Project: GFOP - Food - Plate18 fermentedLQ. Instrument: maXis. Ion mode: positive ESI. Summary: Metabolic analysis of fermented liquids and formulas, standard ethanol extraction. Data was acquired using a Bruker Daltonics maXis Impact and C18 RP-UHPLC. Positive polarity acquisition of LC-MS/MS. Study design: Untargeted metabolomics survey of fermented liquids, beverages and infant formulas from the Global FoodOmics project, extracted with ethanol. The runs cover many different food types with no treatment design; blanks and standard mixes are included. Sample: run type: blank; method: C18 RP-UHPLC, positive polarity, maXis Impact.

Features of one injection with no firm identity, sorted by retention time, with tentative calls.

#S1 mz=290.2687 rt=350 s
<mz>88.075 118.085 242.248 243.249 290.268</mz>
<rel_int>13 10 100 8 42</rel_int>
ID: C16H36NO3+; most likely C16H35NO3 as [M+H]+. No structure assigned. Likely class: Organonitrogen compounds. Estimated probability 0.81.
Chance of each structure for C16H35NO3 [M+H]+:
  N,N-bis(2-hydroxyethyl)dodecan-1-amine oxide, CCCCCCCCCCCC[N+]([O-])(CCO)CCO: 0.46
  none of these: 0.54

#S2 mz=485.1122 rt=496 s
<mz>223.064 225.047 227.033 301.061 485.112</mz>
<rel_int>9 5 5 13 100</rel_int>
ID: Likely siloxane background ion. A better scan would help confirm this. Estimated probability 0.93.

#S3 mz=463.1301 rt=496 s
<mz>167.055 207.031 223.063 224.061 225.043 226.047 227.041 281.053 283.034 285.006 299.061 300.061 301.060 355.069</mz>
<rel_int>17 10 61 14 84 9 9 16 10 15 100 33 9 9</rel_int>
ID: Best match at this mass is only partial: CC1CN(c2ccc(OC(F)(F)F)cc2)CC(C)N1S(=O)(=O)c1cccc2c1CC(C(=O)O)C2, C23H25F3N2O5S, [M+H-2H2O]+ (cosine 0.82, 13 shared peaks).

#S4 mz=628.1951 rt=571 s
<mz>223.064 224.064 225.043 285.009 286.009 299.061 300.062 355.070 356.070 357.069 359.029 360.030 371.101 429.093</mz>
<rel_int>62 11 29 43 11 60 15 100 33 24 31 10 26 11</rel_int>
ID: Likely siloxane background ion. Estimated probability 0.95.

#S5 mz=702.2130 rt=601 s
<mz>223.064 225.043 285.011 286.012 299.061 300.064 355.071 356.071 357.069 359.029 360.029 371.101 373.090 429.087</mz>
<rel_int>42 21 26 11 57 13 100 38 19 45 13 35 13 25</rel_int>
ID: Likely siloxane background ion. Estimated probability 0.95.

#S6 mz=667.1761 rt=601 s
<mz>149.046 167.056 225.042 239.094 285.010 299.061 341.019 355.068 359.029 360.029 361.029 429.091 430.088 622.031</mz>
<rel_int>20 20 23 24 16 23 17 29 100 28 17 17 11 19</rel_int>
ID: Likely siloxane background ion. Estimated probability 0.95.

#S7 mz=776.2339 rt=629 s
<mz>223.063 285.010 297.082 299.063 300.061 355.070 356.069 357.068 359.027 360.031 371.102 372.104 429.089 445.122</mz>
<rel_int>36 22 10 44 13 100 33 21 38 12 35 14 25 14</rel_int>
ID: Likely siloxane background ion. Estimated probability 0.95.

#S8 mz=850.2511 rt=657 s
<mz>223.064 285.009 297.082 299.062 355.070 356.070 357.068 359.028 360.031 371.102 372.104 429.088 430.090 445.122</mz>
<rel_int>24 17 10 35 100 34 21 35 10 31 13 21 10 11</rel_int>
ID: Likely siloxane background ion. Estimated probability 0.95.

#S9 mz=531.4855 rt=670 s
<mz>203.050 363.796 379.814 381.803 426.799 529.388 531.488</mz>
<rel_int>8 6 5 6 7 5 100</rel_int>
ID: Ion formula C32H64N2NaO2+; adduct and structure open. This ion alone may not settle the call.

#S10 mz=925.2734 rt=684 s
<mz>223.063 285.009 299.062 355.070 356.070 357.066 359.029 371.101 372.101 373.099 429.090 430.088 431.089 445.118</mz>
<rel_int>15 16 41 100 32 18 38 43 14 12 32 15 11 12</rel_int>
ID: Likely siloxane background ion. Estimated probability 0.95.

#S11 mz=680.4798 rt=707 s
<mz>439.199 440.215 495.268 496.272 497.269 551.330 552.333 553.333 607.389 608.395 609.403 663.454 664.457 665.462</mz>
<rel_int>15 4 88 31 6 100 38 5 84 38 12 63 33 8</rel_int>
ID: Peaks explained: 663.454 C42H64O4P+, 607.389 C38H56O4P+, 551.330 C34H48O4P+, 495.268 C30H40O4P+. Likely Tris(2,4-di-tert-butylphenyl)phosphate, CC(C)(C)c1ccc(OP(=O)(Oc2ccc(C(C)(C)C)cc2C(C)(C)C)Oc2ccc(C(C)(C)C)cc2C(C)(C)C)c(C(C)(C)C)c1 (C42H63O4P, [M+NH4]+). Likely class: Organic phosphoric acids and derivatives. Estimated probability 0.83.
Chance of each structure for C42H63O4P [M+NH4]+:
  Tris(2,4-di-tert-butylphenyl)phosphate, CC(C)(C)c1ccc(OP(=O)(Oc2ccc(C(C)(C)C)cc2C(C)(C)C)Oc2ccc(C(C)(C)C)cc2C(C)(C)C)c(C(C)(C)C)c1: 0.83
  none of these: 0.17

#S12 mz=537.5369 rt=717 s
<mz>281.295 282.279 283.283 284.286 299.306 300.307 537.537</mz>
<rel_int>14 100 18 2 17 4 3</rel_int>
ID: Tentatively N-[2-(hexadecanoylamino)ethyl]hexadecanamide, CCCCCCCCCCCCCCCC(=O)NCCNC(=O)CCCCCCCCCCCCCCC or a related isomer (C34H68N2O2, [M+H]+). Likely class: Fatty Acyls. Estimated probability 0.68.
Chance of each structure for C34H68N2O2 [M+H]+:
  N-[2-(hexadecanoylamino)ethyl]hexadecanamide, CCCCCCCCCCCCCCCC(=O)NCCNC(=O)CCCCCCCCCCCCCCC: 0.68
  none of these: 0.32

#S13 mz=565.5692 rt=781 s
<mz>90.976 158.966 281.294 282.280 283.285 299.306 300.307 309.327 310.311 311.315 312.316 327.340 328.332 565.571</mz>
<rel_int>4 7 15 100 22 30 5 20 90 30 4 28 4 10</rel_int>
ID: Likely N-[2-(hexadecanoylamino)ethyl]octadecanamide, CCCCCCCCCCCCCCCCCC(=O)NCCNC(=O)CCCCCCCCCCCCCCC or a close isomer (C36H72N2O2, [M+H]+). Likely class: Fatty Acyls. Estimated probability 0.73.
Chance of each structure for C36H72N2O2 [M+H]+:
  N-[2-(hexadecanoylamino)ethyl]octadecanamide, CCCCCCCCCCCCCCCCCC(=O)NCCNC(=O)CCCCCCCCCCCCCCC: 0.73
  none of these: 0.27

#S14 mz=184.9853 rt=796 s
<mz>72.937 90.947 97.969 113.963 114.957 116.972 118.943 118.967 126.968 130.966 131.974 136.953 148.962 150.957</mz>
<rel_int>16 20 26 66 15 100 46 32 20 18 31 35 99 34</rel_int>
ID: Likely inorganic or metal-containing ion. Estimated probability 0.80.

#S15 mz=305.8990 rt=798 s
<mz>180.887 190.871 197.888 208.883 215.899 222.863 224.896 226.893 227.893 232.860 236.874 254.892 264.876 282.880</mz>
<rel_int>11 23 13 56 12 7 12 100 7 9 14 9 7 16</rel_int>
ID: Likely inorganic or metal-containing ion. Estimated probability 0.80.

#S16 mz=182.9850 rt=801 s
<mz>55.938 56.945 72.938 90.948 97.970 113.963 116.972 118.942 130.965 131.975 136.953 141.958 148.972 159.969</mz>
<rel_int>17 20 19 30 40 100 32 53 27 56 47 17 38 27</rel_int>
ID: Likely inorganic or metal-containing ion. Estimated probability 0.80.
